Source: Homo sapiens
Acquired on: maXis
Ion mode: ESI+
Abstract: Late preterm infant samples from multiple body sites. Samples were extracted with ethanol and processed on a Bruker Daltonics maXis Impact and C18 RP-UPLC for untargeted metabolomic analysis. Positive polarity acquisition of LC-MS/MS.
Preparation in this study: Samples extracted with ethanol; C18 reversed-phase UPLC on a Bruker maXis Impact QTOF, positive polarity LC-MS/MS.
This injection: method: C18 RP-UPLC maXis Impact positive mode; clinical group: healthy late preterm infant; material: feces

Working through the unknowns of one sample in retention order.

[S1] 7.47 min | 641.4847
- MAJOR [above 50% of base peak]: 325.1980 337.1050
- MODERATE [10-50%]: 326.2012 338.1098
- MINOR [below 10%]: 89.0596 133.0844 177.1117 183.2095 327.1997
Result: Composition C33H69O11+; not identified further. A better scan would help confirm this.

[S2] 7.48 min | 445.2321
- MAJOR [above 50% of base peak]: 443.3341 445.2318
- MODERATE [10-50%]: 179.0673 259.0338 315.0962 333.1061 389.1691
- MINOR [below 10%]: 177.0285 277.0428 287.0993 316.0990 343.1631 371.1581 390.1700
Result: Tentative composition C20H39NaO7P+.

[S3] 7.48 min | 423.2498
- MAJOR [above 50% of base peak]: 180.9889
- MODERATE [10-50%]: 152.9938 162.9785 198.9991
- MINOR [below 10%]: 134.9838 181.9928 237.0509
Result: [M+H]+ of C20H39O7P; best candidate, uncertain: dibutyl 2-dibutoxyphosphorylbutanedioate, CCCCOC(=O)CC(C(=O)OCCCC)P(=O)(OCCCC)OCCCC. Likely class: Organic phosphonic acids and derivatives.
Peak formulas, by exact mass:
237.0509: C8H14O6P+
198.9991: C4H8O7P+
180.9889: C4H6O6P+
162.9785: C4H4O5P+
152.9938: C3H6O5P+
134.9838: C3H4O4P+
Possible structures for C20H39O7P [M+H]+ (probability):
64% dibutyl 2-dibutoxyphosphorylbutanedioate, CCCCOC(=O)CC(C(=O)OCCCC)P(=O)(OCCCC)OCCCC
36% other

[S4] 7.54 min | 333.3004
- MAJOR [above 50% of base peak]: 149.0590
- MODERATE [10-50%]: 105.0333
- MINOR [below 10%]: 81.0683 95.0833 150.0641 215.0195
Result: Tentative composition C19H41O4+. A better scan would help confirm this.

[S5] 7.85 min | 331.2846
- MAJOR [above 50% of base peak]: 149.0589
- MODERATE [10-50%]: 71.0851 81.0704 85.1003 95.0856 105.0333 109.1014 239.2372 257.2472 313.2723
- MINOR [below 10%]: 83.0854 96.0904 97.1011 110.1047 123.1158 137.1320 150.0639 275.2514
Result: Composition C19H39O4+; not identified further. A better scan would help confirm this.
Peak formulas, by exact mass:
313.2723: C19H37O3+ loss of H2O
257.2472: C16H33O2+ loss of C3H6O2
239.2372: C16H31O+ loss of C3H8O3
137.1320: C10H17+
123.1158: C9H15+
109.1014: C8H13+
97.1011: C7H13+
95.0856: C7H11+
85.1003: C6H13+
83.0854: C6H11+
81.0704: C6H9+
71.0851: C5H11+

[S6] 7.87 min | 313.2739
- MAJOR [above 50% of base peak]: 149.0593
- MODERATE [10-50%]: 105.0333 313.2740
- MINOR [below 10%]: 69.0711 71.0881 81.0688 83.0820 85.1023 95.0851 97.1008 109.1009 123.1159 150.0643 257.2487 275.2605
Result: Composition C19H37O3+; not identified further. A better scan would help confirm this.

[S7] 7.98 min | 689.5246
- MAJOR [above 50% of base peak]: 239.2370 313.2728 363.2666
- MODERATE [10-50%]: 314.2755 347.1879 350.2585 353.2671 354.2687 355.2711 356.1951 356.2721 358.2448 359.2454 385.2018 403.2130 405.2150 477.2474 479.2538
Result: Ranked ion formulas (unconfirmed): C37H74N2O7P+ (81% of fragment height).

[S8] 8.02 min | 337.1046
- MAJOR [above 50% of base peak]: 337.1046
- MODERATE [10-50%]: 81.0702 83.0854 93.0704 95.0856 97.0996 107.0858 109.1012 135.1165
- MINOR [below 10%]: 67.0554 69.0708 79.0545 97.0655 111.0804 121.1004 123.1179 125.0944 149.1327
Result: [M+Na]+ of C18H18O5, probably Diethylene glycol dibenzoate, O=C(OCCOCCOC(=O)c1ccccc1)c1ccccc1. Another ion of the same compound would help confirm this.
Peak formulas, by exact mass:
337.1046: precursor
135.1165: C10H15+
121.1004: C9H13+
111.0804: C7H11O+
109.1012: C8H13+
107.0858: C8H11+
97.0655: C6H9O+
95.0856: C7H11+
93.0704: C7H9+
83.0854: C6H11+
81.0702: C6H9+
79.0545: C6H7+ from *c1ccccc1
69.0708: C5H9+
67.0554: C5H7+

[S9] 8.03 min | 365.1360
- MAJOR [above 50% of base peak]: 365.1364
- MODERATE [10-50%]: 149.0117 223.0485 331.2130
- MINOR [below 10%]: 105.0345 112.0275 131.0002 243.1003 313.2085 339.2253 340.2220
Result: Composition C20H22NaO5+; not identified further. A better scan would help confirm this.

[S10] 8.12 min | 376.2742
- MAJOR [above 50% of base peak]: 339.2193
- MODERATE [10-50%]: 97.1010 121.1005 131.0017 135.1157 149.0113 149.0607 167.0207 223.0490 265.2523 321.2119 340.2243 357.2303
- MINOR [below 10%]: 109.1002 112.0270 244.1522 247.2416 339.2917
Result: Low-mass fragments fit 97.1010 C7H13+.

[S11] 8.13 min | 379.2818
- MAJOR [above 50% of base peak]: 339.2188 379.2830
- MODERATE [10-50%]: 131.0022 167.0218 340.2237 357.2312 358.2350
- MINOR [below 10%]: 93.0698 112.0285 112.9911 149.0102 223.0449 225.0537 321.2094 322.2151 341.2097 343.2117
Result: Tentative composition C23H39O4+. A better scan would help confirm this. Much of the strong signal is not assigned to this ion.

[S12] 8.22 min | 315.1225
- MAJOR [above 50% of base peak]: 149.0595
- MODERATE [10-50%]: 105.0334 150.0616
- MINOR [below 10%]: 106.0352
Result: [M+H]+ of C18H18O5; probably Diethylene glycol dibenzoate, O=C(OCCOCCOC(=O)c1ccccc1)c1ccccc1 or a near isomer.
Peak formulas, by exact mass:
149.0595: C9H9O2+
105.0334: C7H5O+
Possible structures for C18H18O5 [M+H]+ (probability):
42% Diethylene glycol dibenzoate, O=C(OCCOCCOC(=O)c1ccccc1)c1ccccc1
58% other

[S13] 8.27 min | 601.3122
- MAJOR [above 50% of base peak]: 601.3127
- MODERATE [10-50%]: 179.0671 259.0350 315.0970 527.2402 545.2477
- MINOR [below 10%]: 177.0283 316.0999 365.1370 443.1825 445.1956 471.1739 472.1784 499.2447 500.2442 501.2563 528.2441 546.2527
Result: Likely formula C28H51O10P ([M+Na]+, ion C28H51NaO10P+).
Peak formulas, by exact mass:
601.3127: precursor
545.2477: C24H43NaO10P+ loss of C4H8
527.2402: C24H41NaO9P+ loss of C4H10O
501.2563: C23H43NaO8P+
471.1739: C20H33NaO9P+
443.1825: C19H33NaO8P+
365.1370: C15H26O8P+
179.0671: C8H12NaO3+
177.0283: C4H11NaO4P+

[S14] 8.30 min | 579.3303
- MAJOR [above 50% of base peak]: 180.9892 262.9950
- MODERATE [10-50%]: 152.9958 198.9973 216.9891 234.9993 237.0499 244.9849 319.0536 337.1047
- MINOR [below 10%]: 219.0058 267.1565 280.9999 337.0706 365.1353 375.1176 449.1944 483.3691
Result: Tentative composition C28H52O10P+.
Peak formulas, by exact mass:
483.3691: C28H51O6+ loss of HO4P
449.1944: C20H34O9P+
365.1353: C15H26O8P+
337.1047: C13H22O8P+
337.0706: C12H18O9P+
262.9950: C8H8O8P+
244.9849: C8H6O7P+
234.9993: C7H8O7P+
216.9891: C7H6O6P+
180.9892: C4H6O6P+
152.9958: C3H6O5P+

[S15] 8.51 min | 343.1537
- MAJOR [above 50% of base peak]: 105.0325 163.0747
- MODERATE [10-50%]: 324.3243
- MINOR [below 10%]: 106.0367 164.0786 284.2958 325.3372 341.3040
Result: [M+H]+ of C20H22O5; best candidate, uncertain: Di(propylene glycol) dibenzoate, CC(COCC(C)OC(=O)c1ccccc1)OC(=O)c1ccccc1.
Peak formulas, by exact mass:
163.0747: C10H11O2+
105.0325: C7H5O+
Possible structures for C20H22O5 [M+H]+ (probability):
60% Di(propylene glycol) dibenzoate, CC(COCC(C)OC(=O)c1ccccc1)OC(=O)c1ccccc1
11% 2-(2-benzoyloxypropoxy)propyl benzoate, CC(COC(=O)c1ccccc1)OCC(C)OC(=O)c1ccccc1
10% 3-(3-benzoyloxypropoxy)propyl benzoate, O=C(OCCCOCCCOC(=O)c1ccccc1)c1ccccc1
9% 2-(1-benzoyloxypropan-2-yloxy)propyl benzoate, CC(COC(=O)c1ccccc1)OC(C)COC(=O)c1ccccc1
10% other

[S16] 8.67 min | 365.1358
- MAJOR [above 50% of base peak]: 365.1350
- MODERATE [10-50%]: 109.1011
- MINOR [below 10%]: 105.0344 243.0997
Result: Tentative composition C20H22NaO5+. A better scan would help confirm this.
Peak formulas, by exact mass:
365.1350: precursor
109.1011: C8H13+
105.0344: C7H5O+

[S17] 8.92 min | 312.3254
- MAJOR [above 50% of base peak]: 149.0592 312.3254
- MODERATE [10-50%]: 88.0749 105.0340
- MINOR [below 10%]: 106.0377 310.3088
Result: Composition C20H42NO+; not identified further. A better scan would help confirm this.

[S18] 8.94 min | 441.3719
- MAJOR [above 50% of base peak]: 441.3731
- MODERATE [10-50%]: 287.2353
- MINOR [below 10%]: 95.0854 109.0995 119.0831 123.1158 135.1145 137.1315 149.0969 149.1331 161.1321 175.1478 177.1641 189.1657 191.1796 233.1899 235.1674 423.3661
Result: [M+H]+ of C30H48O2; best candidate, uncertain: 11-oxo-alpha-amyrin, CC1CCC2(C)CCC3(C)C(=CC(=O)C4C5(C)CCC(O)C(C)(C)C5CCC43C)C2C1C.
Peak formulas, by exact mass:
441.3731: precursor
287.2353: C20H31O+
235.1674: C15H23O2+
233.1899: C16H25O+
191.1796: C14H23+
177.1641: C13H21+
175.1478: C13H19+
161.1321: C12H17+
149.1331: C11H17+
149.0969: C10H13O+
137.1315: C10H17+
123.1158: C9H15+
95.0854: C7H11+
Possible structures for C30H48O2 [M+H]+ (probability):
69% 11-oxo-alpha-amyrin, CC1CCC2(C)CCC3(C)C(=CC(=O)C4C5(C)CCC(O)C(C)(C)C5CCC43C)C2C1C
16% 11-oxo-beta-amyrin, CC1(C)CCC2(C)CCC3(C)C(=CC(=O)C4C5(C)CCC(O)C(C)(C)C5CCC43C)C2C1
15% other

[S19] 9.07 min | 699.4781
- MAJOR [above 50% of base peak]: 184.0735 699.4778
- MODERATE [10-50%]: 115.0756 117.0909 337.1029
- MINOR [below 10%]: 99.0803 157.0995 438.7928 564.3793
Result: A weak lead: PC 30:4, C38H68NO8P, [M+H]+. The selected precursor is its M+1 isotope peak.

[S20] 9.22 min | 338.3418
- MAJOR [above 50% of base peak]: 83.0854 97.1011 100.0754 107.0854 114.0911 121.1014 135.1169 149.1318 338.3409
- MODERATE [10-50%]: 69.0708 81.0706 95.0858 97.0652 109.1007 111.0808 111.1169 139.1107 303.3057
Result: Likely formula C22H43NO ([M+H]+, ion C22H44NO+).
Peak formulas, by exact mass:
338.3409: precursor
303.3057: C22H39+ loss of H2O + NH3
149.1318: C11H17+
139.1107: C9H15O+
135.1169: C10H15+
121.1014: C9H13+
114.0911: C6H12NO+
111.1169: C8H15+
111.0808: C7H11O+
109.1007: C8H13+
107.0854: C8H11+
100.0754: C5H10NO+
97.1011: C7H13+
97.0652: C6H9O+
95.0858: C7H11+
83.0854: C6H11+
81.0706: C6H9+
69.0708: C5H9+

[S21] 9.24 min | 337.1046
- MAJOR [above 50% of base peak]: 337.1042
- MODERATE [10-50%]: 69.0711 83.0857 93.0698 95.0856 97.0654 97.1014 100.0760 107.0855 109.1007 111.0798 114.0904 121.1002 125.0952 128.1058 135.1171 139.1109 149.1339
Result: Tentative composition C18H18NaO5+. A better scan would help confirm this.
Peak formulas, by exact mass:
337.1042: precursor
135.1171: C10H15+
125.0952: C8H13O+
121.1002: C9H13+
111.0798: C7H11O+
109.1007: C8H13+
107.0855: C8H11+
97.1014: C7H13+
97.0654: C6H9O+
95.0856: C7H11+
93.0698: C7H9+
83.0857: C6H11+
69.0711: C5H9+

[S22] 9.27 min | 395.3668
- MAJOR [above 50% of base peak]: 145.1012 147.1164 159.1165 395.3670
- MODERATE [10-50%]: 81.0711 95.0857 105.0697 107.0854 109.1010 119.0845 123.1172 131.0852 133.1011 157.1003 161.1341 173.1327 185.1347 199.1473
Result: Tentative composition C29H47+.
Peak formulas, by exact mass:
395.3670: precursor
199.1473: C15H19+
173.1327: C13H17+
159.1165: C12H15+
157.1003: C12H13+
147.1164: C11H15+
145.1012: C11H13+
133.1011: C10H13+
131.0852: C10H11+
123.1172: C9H15+
119.0845: C9H11+
109.1010: C8H13+
107.0854: C8H11+
105.0697: C8H9+
95.0857: C7H11+
81.0711: C6H9+
Possible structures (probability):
19% Ikshusterol, CCC(CCC(C)C1CCC2C3C(O)C=C4CC(O)CCC4(C)C3CCC12C)C(C)C as [M+H-2H2O]+
4% Stigmast-4-ene-3,6-diol, CCC(CCC(C)C1CCC2C3CC(O)C4=CC(O)CCC4(C)C3CCC12C)C(C)C as [M+H-2H2O]+
4% CCC(CCC(C)C1CCC2C3C=CC4=CC=CCC4(C)C3CCC12C)C(C)C as [M+H]+
73% other

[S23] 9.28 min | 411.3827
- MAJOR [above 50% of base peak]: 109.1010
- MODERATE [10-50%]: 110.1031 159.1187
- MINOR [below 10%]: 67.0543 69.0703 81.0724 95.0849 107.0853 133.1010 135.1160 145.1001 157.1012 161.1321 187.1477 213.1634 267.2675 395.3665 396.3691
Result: Likely formula C26H50O3 ([M+H]+, ion C26H51O3+). A better scan would help confirm this.
Peak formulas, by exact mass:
161.1321: C12H17+
145.1001: C11H13+
133.1010: C10H13+
109.1010: C8H13+
95.0849: C7H11+
69.0703: C5H9+
67.0543: C5H7+

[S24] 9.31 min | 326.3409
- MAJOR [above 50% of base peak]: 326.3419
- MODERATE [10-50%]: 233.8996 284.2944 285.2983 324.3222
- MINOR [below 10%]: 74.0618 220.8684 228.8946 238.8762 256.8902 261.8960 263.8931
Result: Composition C21H44NO+; not identified further. A better scan would help confirm this.

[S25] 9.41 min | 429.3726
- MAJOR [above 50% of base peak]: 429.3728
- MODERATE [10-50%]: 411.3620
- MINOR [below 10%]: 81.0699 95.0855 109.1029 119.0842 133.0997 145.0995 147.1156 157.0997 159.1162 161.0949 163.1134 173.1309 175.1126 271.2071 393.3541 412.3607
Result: Tentatively CCC(CCC(C)C1CCC2C3C(=O)C=C4CC(O)CCC4(C)C3CCC12C)C(C)C or a related isomer (C29H48O2, [M+H]+).
Peak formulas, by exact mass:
429.3728: precursor
411.3620: C29H47O+ loss of H2O
393.3541: C29H45+ loss of 2 H2O
271.2071: C19H27O+
175.1126: C12H15O+
173.1309: C13H17+
161.0949: C11H13O+
159.1162: C12H15+
147.1156: C11H15+
119.0842: C9H11+
95.0855: C7H11+
81.0699: C6H9+
Possible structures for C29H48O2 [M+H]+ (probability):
24% CCC(CCC(C)C1CCC2C3C(=O)C=C4CC(O)CCC4(C)C3CCC12C)C(C)C
10% 6alpha-hydroxystigmast-4-en-3-one, CCC(CCC(C)C1CCC2C3CC(O)C4=CC(=O)CCC4(C)C3CCC12C)C(C)C
5% CCC(CCC(C)C1CCC2C3C(C=O)=C4CC(O)CCC4(C)C3CCC12C)C(C)C
61% other
